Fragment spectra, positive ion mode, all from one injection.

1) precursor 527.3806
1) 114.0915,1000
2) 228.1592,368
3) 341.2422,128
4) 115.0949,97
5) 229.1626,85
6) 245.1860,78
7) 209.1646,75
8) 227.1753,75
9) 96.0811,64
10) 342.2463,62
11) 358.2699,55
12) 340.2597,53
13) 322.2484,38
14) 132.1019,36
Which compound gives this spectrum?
By mass alone: 114.0915 C6H12NO+, 96.0811 C6H10N+. Retention time: 138 s.

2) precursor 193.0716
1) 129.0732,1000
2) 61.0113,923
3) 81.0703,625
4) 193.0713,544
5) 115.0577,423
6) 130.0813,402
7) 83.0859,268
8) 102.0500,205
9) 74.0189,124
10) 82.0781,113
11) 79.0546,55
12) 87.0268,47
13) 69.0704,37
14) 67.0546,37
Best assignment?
Unknown. Retention time: 140 s.

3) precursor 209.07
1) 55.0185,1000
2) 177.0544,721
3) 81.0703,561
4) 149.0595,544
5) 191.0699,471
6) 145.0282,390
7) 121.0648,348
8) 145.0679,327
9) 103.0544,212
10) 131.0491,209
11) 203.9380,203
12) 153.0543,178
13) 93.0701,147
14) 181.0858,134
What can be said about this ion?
By mass alone: 103.0544 C8H7+, 93.0701 C7H9+, 55.0185 C3H3O+. Retention time: 142 s.

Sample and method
Species: Euphorbiaceae
Instrument: Q-Exactive Plus
Preparation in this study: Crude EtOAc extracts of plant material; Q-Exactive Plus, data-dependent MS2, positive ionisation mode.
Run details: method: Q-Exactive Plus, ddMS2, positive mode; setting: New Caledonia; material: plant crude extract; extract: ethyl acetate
Project: New Caledonian Euphorbiaceae part1
Accession: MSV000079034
